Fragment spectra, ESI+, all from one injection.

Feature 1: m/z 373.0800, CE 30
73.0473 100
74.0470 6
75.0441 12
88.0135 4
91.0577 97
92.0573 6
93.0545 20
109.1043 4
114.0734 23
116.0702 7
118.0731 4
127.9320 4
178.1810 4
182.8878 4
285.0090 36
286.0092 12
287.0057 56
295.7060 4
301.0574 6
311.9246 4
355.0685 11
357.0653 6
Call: Likely siloxane background ion. Confidence 0.95. The spectrum may be mixed. RT = 181 s

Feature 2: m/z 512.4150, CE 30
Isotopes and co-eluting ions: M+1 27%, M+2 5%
55.9597 5
89.0600 100 C4H9O2+
108.0831 5
133.0858 72 C6H13O3+
164.2044 5
177.1122 6 C8H17O4+
193.1329 6
355.1910 6
Call: [M+NH4]+ of C26H54O8; a weak lead is Dodecylheptaglycol, CCCCCCCCCCCCOCCOCCOCCOCCOCCOCCOCCO or something close to it. Likely class: Organooxygen compounds. Confidence 0.52. RT = 181 s.
Possible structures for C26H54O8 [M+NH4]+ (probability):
Dodecylheptaglycol, CCCCCCCCCCCCOCCOCCOCCOCCOCCOCCOCCO (0.34)
other (0.66)

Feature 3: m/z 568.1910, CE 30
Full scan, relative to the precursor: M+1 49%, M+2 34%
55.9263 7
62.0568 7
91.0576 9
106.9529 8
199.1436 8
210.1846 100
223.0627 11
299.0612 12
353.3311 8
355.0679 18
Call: Likely siloxane background ion. Confidence 0.95. RT = 181 s

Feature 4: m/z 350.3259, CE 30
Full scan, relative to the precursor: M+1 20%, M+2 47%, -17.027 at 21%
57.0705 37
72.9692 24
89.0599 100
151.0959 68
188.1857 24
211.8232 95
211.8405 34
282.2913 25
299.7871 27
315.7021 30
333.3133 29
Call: [M+NH4]+ of C19H40O4; a weak lead is 2-[2-(2-tridecoxyethoxy)ethoxy]ethanol, CCCCCCCCCCCCCOCCOCCOCCO or something close to it. Much of the strong signal is not assigned to this ion. RT = 182 s

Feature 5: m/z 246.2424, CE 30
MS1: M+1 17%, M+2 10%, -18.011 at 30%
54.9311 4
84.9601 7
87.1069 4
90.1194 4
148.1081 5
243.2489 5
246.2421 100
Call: Best ion formula, uncertain: C14H32NO2+. RT = 181 s

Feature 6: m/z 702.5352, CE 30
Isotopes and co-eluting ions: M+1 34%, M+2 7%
87.0445 7 C4H7O2+
89.0600 100 C4H9O2+
133.0857 49 C6H13O3+
177.1119 8 C8H17O4+
210.1157 7
210.1217 18
210.1342 28 C8H20NO5+
210.1438 5
Call: Best ion formula, uncertain: C35H76NO12+. Confidence 0.81. RT = 180 s

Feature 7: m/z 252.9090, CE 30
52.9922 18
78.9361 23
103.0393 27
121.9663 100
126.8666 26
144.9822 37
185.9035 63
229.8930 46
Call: Likely inorganic or metal-containing ion. Confidence 0.80. RT = 181 s

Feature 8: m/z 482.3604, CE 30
54.0025 5
86.8914 4
89.0600 100
98.9064 5
100.0149 4
104.1072 57 C5H14NO+
133.0858 70
177.1118 13
186.8894 5
283.1749 9
304.7731 6
305.9230 6
309.1600 5
410.1735 5
Call: C24H53NO6P+; most likely C24H52NO6P as [M+H]+. No structure assigned. Likely class: Glycerophospholipids. Confidence 0.85. The spectrum may be mixed. RT = 182 s

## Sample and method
Mass spectrometer: Thermo Q Exactive HF-X Orbitrap
Study design: Lipidomics of plasma lipoprotein fractions separated by size exclusion chromatography from transgenic mice carrying human PNPLA3 I148M or wild-type PNPLA3. The aim is to compare triglyceride abundance across VLDL fractions to assess VLDL secretion differences.
Run type: pooled QC
Method: reversed phase C30, polarity switching
Sample: sec fraction: QC Pool; sample source: Plasma VLDL Fraction; chromatography: Reversed phase; Thermo Accucore C30 (150 x 2.1 mm, 2.6 µm)
Study: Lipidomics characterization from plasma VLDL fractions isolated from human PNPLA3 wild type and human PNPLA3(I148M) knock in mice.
